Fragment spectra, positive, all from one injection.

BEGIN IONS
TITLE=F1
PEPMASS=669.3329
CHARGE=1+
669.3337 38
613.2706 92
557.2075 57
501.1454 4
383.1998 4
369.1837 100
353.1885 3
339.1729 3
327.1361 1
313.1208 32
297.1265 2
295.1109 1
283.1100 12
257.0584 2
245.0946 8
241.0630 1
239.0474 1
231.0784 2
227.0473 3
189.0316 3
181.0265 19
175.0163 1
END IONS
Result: Neutral losses: C4H8 to 613.2706. Ranked ion formulas (unconfirmed): C41H46N2NaO5+ (100% of fragment height). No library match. Elutes at 8.8 min.

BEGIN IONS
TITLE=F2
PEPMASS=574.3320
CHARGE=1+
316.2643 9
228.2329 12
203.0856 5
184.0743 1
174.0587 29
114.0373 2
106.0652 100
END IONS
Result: Low-mass fragments fit 106.0652 C7H8N+. Ranked ion formulas (unconfirmed): C31H48N3O5S+ (100% of fragment height). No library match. Elutes at 8.5 min.

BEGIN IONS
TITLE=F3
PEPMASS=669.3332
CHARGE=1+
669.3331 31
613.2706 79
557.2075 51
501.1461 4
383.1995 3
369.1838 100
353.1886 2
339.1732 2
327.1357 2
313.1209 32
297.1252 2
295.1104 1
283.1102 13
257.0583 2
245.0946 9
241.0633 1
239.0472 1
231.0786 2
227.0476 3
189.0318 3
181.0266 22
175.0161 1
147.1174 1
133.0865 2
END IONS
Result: Neutral losses: C4H8 to 613.2706. Ranked ion formulas (unconfirmed): C34H55O9P2+ (100% of fragment height). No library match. Elutes at 8.4 min.

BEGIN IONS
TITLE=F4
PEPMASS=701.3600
701.3605 5 precursor
402.2137 15
401.2105 100 C20H34O6P+
371.2001 4
345.1479 2
315.1374 2
301.1578 4
297.1266 2
246.0981 2
245.0949 31 C11H18O4P+
242.0674 1
241.0639 19 C11H14O4P+
189.0321 9 C7H10O4P+
END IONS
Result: Best ion formula, uncertain: C35H59O10P2+. (p = 0.75). Elutes at 8.4 min.

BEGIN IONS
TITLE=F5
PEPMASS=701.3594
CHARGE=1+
701.3531 2 precursor
575.3507 2
401.2102 100 C20H34O6P+
371.1998 2
345.1475 2
315.1378 1
301.1570 3
297.1264 2
245.0946 40 C11H18O4P+
241.0634 22 C11H14O4P+
227.0688 2
189.0317 14 C7H10O4P+
184.0739 6
101.0598 1
END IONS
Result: Best ion formula, uncertain: C35H59O10P2+. (p = 0.75). Elutes at 8.7 min.

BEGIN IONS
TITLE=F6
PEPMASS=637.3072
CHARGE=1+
637.3069 14 precursor
581.2445 100 C29H43O8P2+ loss of C4H8
525.1813 38 C25H35O8P2+
469.1187 4
393.0876 18 C15H23O8P2+
337.0249 6 C11H15O8P2+
295.1104 1
239.0474 1
147.1174 1
END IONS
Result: Best ion formula, uncertain: C33H51O8P2+. This ion alone may not settle the call. (p = 0.61). Elutes at 8.1 min.

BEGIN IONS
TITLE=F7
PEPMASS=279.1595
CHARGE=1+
279.1575 12 precursor
211.1289 2
165.9486 2
149.0238 100 C8H5O3+
137.1319 3
110.8427 2
109.1014 3
98.9340 2
95.0858 4 C7H11+
END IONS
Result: [M+H]+ of C16H22O4; a weak lead is Dibutyl phthalate, CCCCOC(=O)c1ccccc1C(=O)OCCCC or something close to it. Class: Benzene and substituted derivatives. (p = 0.52). Elutes at 8.8 min.
Candidates for C16H22O4 [M+H]+, with the chance of each: Dibutyl phthalate, CCCCOC(=O)c1ccccc1C(=O)OCCCC (52%) | Diisobutyl phthalate, CC(C)COC(=O)c1ccccc1C(=O)OCC(C)C (7%) | MEHP, CCCCC(CC)COC(=O)c1ccccc1C(=O)O (5%) | not listed (36%)

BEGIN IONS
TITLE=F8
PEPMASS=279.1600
279.1572 19 precursor
261.2216 3
261.1489 2
252.8686 2
236.8770 2
233.1519 3
233.1210 2
221.1573 1
221.1172 2
209.1542 2
194.1526 2
191.1462 2
191.0631 2
177.1295 3
149.0238 100 C8H5O3+
137.1331 2
137.0955 2
134.0973 1
123.1182 2
115.8385 2
109.1009 3
95.0854 3
END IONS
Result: [M+H]+ of C16H22O4; a weak lead is Dibutyl phthalate, CCCCOC(=O)c1ccccc1C(=O)OCCCC or something close to it. Class: Benzene and substituted derivatives. (p = 0.51). Elutes at 8.6 min.
Candidates for C16H22O4 [M+H]+, with the chance of each: Dibutyl phthalate, CCCCOC(=O)c1ccccc1C(=O)OCCCC (51%) | Diisobutyl phthalate, CC(C)COC(=O)c1ccccc1C(=O)OCC(C)C (7%) | MEHP, CCCCC(CC)COC(=O)c1ccccc1C(=O)O (5%) | not listed (37%)

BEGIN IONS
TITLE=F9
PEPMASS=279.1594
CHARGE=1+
279.1574 15 precursor
261.2228 3
261.1863 2
191.1068 2
191.0716 2
163.1352 1
149.0238 100 C8H5O3+
143.0717 1
137.1140 2
135.1171 2
131.0554 2
123.0805 2
113.8832 2
109.1015 4
107.0856 2
95.0853 3
END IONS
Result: [M+H]+ of C16H22O4; a weak lead is Dibutyl phthalate, CCCCOC(=O)c1ccccc1C(=O)OCCCC or something close to it. Class: Benzene and substituted derivatives. (p = 0.51). Elutes at 9.0 min.
Candidates for C16H22O4 [M+H]+, with the chance of each: Dibutyl phthalate, CCCCOC(=O)c1ccccc1C(=O)OCCCC (51%) | Diisobutyl phthalate, CC(C)COC(=O)c1ccccc1C(=O)OCC(C)C (7%) | MEHP, CCCCC(CC)COC(=O)c1ccccc1C(=O)O (5%) | not listed (37%)

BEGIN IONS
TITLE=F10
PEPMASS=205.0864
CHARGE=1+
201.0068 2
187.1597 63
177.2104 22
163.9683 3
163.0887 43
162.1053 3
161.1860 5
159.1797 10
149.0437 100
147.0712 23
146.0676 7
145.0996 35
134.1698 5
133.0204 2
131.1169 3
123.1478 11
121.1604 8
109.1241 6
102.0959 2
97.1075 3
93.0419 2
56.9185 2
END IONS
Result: Best ion formula, uncertain: C12H13O3+. This scan alone may not settle the call. Some main peaks are unassigned, so the spectrum may be mixed. Elutes at 8.6 min.

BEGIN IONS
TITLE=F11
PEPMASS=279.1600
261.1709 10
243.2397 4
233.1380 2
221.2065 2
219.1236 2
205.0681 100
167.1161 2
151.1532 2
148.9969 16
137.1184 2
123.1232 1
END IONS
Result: Ion formula C16H23O4+; adduct and structure open. This scan alone may not settle the call. Some main peaks are unassigned, so the spectrum may be mixed. Elutes at 8.7 min.

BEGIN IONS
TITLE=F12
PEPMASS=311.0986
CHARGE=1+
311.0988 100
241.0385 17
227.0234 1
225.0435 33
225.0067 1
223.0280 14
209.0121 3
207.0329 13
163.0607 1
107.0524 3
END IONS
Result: Likely siloxane background ion. (p = 0.95). Elutes at 8.3 min.

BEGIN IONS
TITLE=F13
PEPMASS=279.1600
279.1571 15 precursor
261.2199 3
252.0237 2
189.0207 2
161.1327 2
152.1849 2
149.0238 100 C8H5O3+
142.8374 2
140.0084 2
137.1331 3
137.0953 3
123.0802 3
115.1276 2
109.1015 3
95.0855 3
END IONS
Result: [M+H]+ of C16H22O4; a weak lead is Dibutyl phthalate, CCCCOC(=O)c1ccccc1C(=O)OCCCC or something close to it. Class: Benzene and substituted derivatives. (p = 0.51). Elutes at 8.5 min.
Candidates for C16H22O4 [M+H]+, with the chance of each: Dibutyl phthalate, CCCCOC(=O)c1ccccc1C(=O)OCCCC (51%) | Diisobutyl phthalate, CC(C)COC(=O)c1ccccc1C(=O)OCC(C)C (7%) | MEHP, CCCCC(CC)COC(=O)c1ccccc1C(=O)O (5%) | not listed (37%)

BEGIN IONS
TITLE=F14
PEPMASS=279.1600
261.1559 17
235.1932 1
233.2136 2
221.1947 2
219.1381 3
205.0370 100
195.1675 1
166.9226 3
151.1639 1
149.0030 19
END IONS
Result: Best ion formula, uncertain: C16H23O4+. This scan alone may not settle the call. Some main peaks are unassigned, so the spectrum may be mixed. Elutes at 8.3 min.

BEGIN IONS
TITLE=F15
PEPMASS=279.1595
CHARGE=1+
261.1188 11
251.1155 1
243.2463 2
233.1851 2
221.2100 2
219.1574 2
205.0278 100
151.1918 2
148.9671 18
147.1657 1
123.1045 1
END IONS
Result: Ion formula C16H23O4+; adduct and structure open. This scan alone may not settle the call. Some main peaks are unassigned, so the spectrum may be mixed. Elutes at 8.8 min.

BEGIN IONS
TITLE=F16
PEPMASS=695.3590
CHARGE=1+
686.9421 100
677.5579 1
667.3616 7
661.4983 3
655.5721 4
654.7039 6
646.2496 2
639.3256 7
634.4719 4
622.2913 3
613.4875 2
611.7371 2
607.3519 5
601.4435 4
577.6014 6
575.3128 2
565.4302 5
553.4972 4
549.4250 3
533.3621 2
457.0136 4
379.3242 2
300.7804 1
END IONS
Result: Best ion formula, uncertain: C35H57N2O8P2+. This ion alone may not settle the call. Some main peaks are unassigned, so the spectrum may be mixed. Elutes at 7.9 min.

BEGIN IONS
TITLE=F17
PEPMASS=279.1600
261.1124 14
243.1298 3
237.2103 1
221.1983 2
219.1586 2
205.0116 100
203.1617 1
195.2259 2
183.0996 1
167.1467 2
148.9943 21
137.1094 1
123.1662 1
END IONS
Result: Ion formula C16H23O4+; adduct and structure open. This scan alone may not settle the call. Some main peaks are unassigned, so the spectrum may be mixed. Elutes at 8.5 min.

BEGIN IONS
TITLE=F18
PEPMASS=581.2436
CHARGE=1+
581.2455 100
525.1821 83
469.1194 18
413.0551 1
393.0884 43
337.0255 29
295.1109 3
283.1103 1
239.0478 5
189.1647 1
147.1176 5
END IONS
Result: Neutral losses: C4H8 to 525.1821. Low-mass fragments fit 147.1176 C11H15+. Ranked ion formulas (unconfirmed): C29H43O8P2+ (100% of fragment height). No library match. Elutes at 8.0 min.

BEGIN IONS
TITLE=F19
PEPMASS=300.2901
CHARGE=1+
300.2905 100 precursor
283.2641 94 C18H35O2+ loss of NH3
282.2800 26 C18H36NO+ loss of H2O
239.2376 10 C16H31O+ loss of C2H7NO
221.2274 2
137.1333 2
123.1172 5 C9H15+
111.1171 1
109.1013 9 C8H13+
97.1011 4 C7H13+
95.0856 12 C7H11+
END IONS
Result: [M+H]+ of C18H37NO2; probably Palmitoylethanolamide, CCCCCCCCCCCCCCCC(=O)NCCO or a near isomer. Class: Organonitrogen compounds. (p = 0.75). Elutes at 8.8 min.
Candidates for C18H37NO2 [M+H]+, with the chance of each: Palmitoylethanolamide, CCCCCCCCCCCCCCCC(=O)NCCO (75%) | 2-aminoethyl hexadecanoate, CCCCCCCCCCCCCCCC(=O)OCCN (4%) | not listed (21%)

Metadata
Mass spectrometer: LTQ Velos ETD
Study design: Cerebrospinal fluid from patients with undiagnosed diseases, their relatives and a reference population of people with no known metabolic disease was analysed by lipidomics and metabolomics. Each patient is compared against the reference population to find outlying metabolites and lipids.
Method: LC-MS/MS lipidomics, positive mode
Run type: pooled QC
Project: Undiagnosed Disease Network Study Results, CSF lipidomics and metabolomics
